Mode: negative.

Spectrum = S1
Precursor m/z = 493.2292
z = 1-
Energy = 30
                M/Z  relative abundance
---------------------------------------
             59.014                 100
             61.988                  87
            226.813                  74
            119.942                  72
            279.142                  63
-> Best ion formula, uncertain: C22H37O12-. This ion alone may not settle the call. Much of the strong signal is not assigned to this ion. The spectrum may be mixed. Eluted at 1670 s.

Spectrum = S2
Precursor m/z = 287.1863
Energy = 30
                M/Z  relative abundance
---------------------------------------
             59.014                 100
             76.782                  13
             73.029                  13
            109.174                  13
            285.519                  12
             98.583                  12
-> The ion is C15H27O5-. This scan alone may not settle the call. Confidence 0.97. The spectrum may be mixed. Eluted at 1670 s.
Peaks: 59.014 C2H3O2-; 73.029 C3H5O2-

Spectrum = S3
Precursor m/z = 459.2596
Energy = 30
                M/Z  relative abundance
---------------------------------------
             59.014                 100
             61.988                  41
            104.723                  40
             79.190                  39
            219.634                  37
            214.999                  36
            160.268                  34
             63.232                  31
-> Best ion formula, uncertain: C23H39O9-. This scan alone may not settle the call. Much of the strong signal is not assigned to this ion. The spectrum may be mixed. Eluted at 1670 s.

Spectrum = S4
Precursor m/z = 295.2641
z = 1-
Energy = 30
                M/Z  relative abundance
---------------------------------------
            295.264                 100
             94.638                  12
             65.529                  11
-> Best ion formula, uncertain: C19H35O2-. This scan alone may not settle the call. Eluted at 1670 s.

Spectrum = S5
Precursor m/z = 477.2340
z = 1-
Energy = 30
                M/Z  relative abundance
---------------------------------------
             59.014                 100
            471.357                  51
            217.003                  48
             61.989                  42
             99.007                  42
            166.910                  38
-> Best ion formula, uncertain: C22H37O11-. This scan alone may not settle the call. Much of the strong signal is not assigned to this ion. The spectrum may be mixed. Eluted at 1670 s.

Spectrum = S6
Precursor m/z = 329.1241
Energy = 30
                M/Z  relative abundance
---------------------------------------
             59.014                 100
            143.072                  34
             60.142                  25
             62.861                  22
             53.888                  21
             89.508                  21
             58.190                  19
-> Best ion formula, uncertain: C15H21O8-. This scan alone may not settle the call. Confidence 0.90. The spectrum may be mixed. Eluted at 1670 s.
Peaks: 59.014 C2H3O2-; 143.072 C7H11O3- (C8H10O5 lost)

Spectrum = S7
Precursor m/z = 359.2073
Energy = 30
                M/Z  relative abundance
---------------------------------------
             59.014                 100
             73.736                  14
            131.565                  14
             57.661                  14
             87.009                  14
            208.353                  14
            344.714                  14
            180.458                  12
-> Best ion formula, uncertain: C18H31O7-. Confidence 0.87. The spectrum may be mixed. Eluted at 1671 s.
Peaks: 59.014 C2H3O2-; 87.009 C3H3O3-

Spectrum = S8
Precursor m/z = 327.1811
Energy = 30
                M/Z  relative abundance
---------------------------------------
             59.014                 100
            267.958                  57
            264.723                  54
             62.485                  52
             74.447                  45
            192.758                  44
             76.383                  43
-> Best ion formula, uncertain: C17H27O6-. This scan alone may not settle the call. Much of the strong signal is not assigned to this ion. The spectrum may be mixed. Eluted at 1671 s.

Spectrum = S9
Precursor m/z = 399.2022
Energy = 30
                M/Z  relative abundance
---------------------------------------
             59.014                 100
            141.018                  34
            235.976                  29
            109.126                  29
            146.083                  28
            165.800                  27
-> Best ion formula, uncertain: C20H31O8-. This scan alone may not settle the call. Much of the strong signal is not assigned to this ion. The spectrum may be mixed. Eluted at 1671 s.

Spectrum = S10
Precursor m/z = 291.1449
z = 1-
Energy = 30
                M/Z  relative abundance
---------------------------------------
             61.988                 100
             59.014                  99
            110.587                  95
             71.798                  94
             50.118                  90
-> Best ion formula, uncertain: C13H23O7-. This scan alone may not settle the call. Much of the strong signal is not assigned to this ion. Eluted at 1671 s.

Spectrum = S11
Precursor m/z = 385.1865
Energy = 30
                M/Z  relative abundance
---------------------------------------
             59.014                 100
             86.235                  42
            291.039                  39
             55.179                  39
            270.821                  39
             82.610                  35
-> Best ion formula, uncertain: C19H29O8-. This scan alone may not settle the call. Much of the strong signal is not assigned to this ion. The spectrum may be mixed. Eluted at 1671 s.

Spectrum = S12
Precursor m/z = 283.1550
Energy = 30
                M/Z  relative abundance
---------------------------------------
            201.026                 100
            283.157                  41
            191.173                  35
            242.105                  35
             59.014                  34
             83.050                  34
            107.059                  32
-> Best ion formula, uncertain: C15H23O5-. This scan alone may not settle the call. The spectrum may be mixed. Eluted at 1671 s.

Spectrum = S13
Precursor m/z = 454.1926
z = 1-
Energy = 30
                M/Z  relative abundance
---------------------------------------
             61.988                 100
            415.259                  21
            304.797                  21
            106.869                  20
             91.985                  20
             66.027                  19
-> Candidate ion formulas, none certain: C18H32NO12- (31% of fragment height). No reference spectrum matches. Eluted at 1672 s.

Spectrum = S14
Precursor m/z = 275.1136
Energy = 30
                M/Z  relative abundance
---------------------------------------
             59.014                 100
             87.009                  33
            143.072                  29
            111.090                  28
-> Best ion formula, uncertain: C12H19O7-. Confidence 0.57. The spectrum may be mixed. Eluted at 1672 s.
Peaks: 59.014 C2H3O2-; 87.009 C3H3O3- (C9H16O4 lost); 143.072 C7H11O3- (C5H8O4 lost)

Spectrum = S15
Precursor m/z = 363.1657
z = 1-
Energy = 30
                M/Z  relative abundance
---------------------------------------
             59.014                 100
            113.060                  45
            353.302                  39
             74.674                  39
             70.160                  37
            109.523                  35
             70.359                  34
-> Best ion formula, uncertain: C16H27O9-. Much of the strong signal is not assigned to this ion. The spectrum may be mixed. Eluted at 1672 s.

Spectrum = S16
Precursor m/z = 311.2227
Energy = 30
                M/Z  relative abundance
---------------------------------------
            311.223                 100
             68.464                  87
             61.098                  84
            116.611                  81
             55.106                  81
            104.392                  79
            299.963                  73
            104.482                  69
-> Best ion formula, uncertain: C18H31O4-. This scan alone may not settle the call. Much of the strong signal is not assigned to this ion. The spectrum may be mixed. Eluted at 1672 s.

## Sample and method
Source: Caenorhabditis elegans
Instrument: Thermo Orbitrap ID-X Tribrid
Method: negative mode lipidomics, C18
Material: whole worms (day 1 adults)
Medium: NGM plates with OP50, 51 mM NaCl
Genotype: osm-8(dr170) mutant
Time: day 1 adult
Sample: sample source: C.Elegans tissue
Project: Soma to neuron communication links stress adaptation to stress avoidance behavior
